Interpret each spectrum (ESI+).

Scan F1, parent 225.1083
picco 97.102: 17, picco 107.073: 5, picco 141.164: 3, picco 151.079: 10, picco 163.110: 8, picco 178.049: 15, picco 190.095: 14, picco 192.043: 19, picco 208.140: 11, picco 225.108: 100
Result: By mass alone: 97.102 C7H13+. Elutes at 109 s.

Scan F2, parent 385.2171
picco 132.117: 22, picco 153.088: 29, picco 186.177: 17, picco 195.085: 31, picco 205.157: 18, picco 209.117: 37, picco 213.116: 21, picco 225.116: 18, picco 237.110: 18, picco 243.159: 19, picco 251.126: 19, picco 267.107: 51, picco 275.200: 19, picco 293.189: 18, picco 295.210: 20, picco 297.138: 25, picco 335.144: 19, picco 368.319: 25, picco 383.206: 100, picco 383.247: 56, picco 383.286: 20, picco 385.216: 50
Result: Mass differences fit C6H12O6 to 205.157. Elutes at 269 s.

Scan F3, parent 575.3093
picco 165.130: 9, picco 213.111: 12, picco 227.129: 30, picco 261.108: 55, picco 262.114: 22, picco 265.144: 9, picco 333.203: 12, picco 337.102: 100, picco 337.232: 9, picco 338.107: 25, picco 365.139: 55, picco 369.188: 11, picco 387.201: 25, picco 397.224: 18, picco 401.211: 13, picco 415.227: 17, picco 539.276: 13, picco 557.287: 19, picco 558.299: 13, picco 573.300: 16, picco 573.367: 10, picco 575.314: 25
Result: Best ion formula, uncertain: C28H47O12+. A better scan would help confirm this. Some main peaks are unassigned, so the spectrum may be mixed. Elutes at 293 s.

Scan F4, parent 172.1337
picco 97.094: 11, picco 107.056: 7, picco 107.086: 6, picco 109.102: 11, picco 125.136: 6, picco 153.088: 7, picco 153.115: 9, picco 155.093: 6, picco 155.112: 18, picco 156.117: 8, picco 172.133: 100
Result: The ion is C9H18NO2+. A better scan would help confirm this. Elutes at 354 s.

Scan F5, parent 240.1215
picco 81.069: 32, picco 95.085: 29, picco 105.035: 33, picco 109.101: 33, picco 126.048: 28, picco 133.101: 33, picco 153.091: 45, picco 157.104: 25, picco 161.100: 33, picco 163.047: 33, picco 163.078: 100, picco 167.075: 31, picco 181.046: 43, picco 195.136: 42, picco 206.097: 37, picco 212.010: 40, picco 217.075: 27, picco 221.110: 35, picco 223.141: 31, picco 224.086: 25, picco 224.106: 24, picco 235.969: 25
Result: Unknown. Elutes at 149 s.

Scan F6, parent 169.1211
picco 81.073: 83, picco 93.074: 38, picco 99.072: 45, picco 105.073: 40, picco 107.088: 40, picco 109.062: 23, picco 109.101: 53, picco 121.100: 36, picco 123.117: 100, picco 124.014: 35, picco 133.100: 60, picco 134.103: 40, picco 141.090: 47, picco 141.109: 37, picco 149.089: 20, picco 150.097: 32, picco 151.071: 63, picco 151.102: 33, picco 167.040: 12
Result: Likely formula C10H16O2 ([M+H]+, ion C10H17O2+). Some main peaks are unassigned, so the spectrum may be mixed. Elutes at 338 s.

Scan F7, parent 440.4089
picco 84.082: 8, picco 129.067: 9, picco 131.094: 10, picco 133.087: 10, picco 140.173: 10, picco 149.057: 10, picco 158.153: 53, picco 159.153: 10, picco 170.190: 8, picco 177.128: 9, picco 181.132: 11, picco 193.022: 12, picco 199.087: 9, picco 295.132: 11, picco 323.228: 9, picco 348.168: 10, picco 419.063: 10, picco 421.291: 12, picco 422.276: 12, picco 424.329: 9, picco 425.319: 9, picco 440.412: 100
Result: Best ion formula, uncertain: C27H54NO3+. Elutes at 372 s.

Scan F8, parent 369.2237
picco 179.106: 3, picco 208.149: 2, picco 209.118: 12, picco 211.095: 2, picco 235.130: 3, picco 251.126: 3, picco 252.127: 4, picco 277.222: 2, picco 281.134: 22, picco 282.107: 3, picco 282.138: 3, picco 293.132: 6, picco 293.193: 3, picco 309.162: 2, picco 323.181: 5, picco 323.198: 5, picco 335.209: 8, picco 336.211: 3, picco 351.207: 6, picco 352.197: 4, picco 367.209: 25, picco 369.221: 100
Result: Mass differences fit NH3 to 352.197, C2H6O to 323.181. Elutes at 262 s.

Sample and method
Species: Homo sapiens
MS platform: maXis
Sample metadata: material: skin swab; treatment: decomposition of donor body outdoors; method: reverse phase C18, positive ESI, maXis II; extract: 80% methanol; clinical group: deceased
Data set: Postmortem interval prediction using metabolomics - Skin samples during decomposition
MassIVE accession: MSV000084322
